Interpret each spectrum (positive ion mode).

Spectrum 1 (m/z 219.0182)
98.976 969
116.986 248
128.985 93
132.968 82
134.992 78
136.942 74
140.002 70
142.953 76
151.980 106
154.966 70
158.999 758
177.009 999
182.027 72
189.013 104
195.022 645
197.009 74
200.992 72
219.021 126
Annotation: Likely metal adduct ion. Retention time: 2.2 min.

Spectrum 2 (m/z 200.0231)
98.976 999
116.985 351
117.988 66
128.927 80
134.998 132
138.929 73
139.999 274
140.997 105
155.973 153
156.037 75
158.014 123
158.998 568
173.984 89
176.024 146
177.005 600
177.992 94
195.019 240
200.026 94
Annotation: Likely calcium adduct ion: CaC6H10NO4+. Retention time: 2.0 min.

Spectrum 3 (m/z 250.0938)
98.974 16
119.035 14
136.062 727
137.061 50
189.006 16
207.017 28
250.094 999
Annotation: Low-mass fragments fit 136.062 C5H6N5+. Often a marker: 136.062 (protonated adenine); isomers are possible. Formula candidates: C10H12N5O3+, score 0.51. If right, neutral C10H11N5O3, [M+H]+. Retention time: 2.2 min.

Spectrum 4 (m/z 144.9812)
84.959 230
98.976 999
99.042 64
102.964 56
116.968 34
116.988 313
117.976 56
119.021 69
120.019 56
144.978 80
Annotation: Likely inorganic or metal-containing ion. Retention time: 2.1 min.

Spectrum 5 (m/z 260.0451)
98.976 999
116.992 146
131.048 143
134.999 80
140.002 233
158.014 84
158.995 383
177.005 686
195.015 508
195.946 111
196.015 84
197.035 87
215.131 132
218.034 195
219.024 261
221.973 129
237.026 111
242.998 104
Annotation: Likely calcium adduct ion: CaC8H14NO6+. Retention time: 2.2 min.

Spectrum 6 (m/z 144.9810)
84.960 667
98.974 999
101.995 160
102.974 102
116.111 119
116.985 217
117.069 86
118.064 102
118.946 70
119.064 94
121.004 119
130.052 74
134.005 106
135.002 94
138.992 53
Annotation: Likely inorganic or metal-containing ion. Retention time: 2.1 min.

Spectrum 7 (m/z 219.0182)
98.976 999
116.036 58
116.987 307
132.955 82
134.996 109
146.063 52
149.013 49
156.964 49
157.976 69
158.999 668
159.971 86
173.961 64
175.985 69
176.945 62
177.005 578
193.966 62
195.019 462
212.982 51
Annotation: Likely metal adduct ion. Retention time: 2.1 min.

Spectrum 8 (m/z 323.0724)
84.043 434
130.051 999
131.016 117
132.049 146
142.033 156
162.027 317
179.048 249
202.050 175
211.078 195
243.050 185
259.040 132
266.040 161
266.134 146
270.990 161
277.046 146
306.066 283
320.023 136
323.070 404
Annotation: Low-mass fragments fit 130.051 C5H8NO3+. Retention time: 2.0 min.

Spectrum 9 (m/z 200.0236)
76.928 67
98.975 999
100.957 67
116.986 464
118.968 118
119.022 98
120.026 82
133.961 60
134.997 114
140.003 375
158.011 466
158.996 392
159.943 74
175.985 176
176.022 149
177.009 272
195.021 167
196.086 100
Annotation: Likely calcium adduct ion: CaC6H10NO4+. Retention time: 2.0 min.

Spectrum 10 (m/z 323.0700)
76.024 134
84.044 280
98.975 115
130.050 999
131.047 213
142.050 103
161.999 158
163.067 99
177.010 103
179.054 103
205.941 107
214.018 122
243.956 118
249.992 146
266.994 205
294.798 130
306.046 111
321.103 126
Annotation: Low-mass fragments fit 142.050 C6H8NO3+, 130.050 C5H8NO3+, 84.044 C4H6NO+. Often a marker: 84.044 (glutamate or glutamine fragment); isomers are possible. Retention time: 2.0 min.

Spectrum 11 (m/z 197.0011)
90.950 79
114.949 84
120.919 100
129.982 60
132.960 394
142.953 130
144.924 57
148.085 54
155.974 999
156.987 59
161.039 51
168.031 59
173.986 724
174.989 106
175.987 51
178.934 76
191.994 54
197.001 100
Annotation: Likely inorganic or metal-containing ion. Retention time: 2.1 min.

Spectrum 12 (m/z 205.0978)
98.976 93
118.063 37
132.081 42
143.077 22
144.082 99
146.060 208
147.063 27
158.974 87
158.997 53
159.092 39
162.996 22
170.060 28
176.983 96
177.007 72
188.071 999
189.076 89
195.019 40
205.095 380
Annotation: [M+H]+ of C11H12N2O2; probably Tryptophan, NC(Cc1c[nH]c2ccccc12)C(=O)O or a near isomer. Retention time: 2.1 min.
Peaks: 132.081 C9H10N+ loss of C2H3NO2 | 146.060 C9H8NO+ loss of C2H5NO | 188.071 C11H10NO2+ loss of NH3 | 205.095 C11H13N2O2+ precursor
Chance of each structure for C11H12N2O2 [M+H]+: Tryptophan, NC(Cc1c[nH]c2ccccc12)C(=O)O: 0.43 | other: 0.57

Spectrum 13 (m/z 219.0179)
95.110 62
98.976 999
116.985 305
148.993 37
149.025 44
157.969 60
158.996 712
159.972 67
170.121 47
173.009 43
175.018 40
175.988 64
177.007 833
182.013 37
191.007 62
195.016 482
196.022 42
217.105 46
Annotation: Likely metal adduct ion. Retention time: 2.2 min.

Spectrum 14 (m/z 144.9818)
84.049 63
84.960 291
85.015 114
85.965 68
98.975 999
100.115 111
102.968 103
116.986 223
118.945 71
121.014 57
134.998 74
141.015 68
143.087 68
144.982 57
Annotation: Likely inorganic or metal-containing ion. Retention time: 2.0 min.

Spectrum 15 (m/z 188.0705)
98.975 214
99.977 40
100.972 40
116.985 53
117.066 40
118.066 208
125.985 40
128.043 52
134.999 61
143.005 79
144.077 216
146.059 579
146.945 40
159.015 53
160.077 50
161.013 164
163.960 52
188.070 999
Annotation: Ion formula C11H10NO2+; adduct and structure open. Retention time: 2.1 min.

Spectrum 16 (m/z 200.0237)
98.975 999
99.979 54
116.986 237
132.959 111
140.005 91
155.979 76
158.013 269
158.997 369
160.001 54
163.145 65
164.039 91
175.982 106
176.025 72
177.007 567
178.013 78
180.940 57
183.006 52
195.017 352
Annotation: Likely calcium adduct ion: CaC6H10NO4+. Retention time: 1.9 min.

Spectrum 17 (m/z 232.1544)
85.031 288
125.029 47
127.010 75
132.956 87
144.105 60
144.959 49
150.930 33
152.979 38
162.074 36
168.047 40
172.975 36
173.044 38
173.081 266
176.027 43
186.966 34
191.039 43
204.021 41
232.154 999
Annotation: Ion formula C11H22NO4+; adduct and structure open. Retention time: 2.2 min.

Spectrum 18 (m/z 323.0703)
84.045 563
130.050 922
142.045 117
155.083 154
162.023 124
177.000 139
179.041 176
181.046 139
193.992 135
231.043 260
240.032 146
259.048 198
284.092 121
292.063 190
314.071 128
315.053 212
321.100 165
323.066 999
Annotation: Low-mass fragments fit 130.050 C5H8NO3+, 84.045 C4H6NO+. Often a marker: 84.045 (glutamate or glutamine fragment); isomers are possible. Retention time: 2.1 min.

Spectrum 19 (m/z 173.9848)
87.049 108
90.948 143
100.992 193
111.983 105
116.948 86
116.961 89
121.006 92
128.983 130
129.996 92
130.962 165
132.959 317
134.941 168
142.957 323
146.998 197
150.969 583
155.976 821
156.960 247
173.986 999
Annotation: Likely inorganic or metal-containing ion. Retention time: 2.0 min.

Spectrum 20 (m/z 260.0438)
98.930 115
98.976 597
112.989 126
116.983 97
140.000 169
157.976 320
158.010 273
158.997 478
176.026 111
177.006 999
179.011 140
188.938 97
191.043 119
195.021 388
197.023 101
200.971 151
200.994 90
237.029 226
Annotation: Likely calcium adduct ion: CaC8H14NO6+. Retention time: 2.2 min.

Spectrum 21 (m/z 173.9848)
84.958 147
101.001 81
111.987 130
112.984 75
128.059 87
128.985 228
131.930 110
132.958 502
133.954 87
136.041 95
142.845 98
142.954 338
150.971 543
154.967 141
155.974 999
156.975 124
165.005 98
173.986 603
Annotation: Likely inorganic or metal-containing ion. Retention time: 1.9 min.

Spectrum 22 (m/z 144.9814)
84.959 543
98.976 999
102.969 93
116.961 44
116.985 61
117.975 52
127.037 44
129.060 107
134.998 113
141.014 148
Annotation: Likely inorganic or metal-containing ion. Retention time: 2.0 min.

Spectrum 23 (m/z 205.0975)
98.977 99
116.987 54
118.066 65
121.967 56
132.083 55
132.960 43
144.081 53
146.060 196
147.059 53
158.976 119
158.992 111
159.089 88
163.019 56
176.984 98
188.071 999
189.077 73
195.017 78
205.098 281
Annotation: [M+H]+ of C11H12N2O2; probably Tryptophan, NC(Cc1c[nH]c2ccccc12)C(=O)O or a near isomer. Retention time: 2.1 min.
Peaks: 144.081 C10H10N+ loss of CH3NO2 | 146.060 C9H8NO+ loss of C2H5NO | 188.071 C11H10NO2+ loss of NH3 | 205.098 C11H13N2O2+ precursor
Chance of each structure for C11H12N2O2 [M+H]+: Tryptophan, NC(Cc1c[nH]c2ccccc12)C(=O)O: 0.43 | other: 0.57

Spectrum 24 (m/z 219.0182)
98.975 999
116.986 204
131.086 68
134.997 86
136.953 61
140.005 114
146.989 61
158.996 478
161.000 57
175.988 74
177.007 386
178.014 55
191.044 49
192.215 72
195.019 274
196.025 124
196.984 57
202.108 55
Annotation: Likely metal adduct ion. Retention time: 1.9 min.

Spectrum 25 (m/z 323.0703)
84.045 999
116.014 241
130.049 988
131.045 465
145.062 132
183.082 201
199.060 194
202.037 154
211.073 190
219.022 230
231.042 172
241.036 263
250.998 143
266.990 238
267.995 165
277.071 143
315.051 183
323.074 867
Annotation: Low-mass fragments fit 84.045 C4H6NO+. Often a marker: 84.045 (glutamate or glutamine fragment); isomers are possible. Retention time: 2.1 min.

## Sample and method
Species: Mus musculus
Acquired on: Bruker impact HD (Q-TOF)
Study design: Maternal and fetal metabolites of pregnant mice at embryonic day 16.5 were profiled by LC-MS.
Time: embryonic day 16.5
Project: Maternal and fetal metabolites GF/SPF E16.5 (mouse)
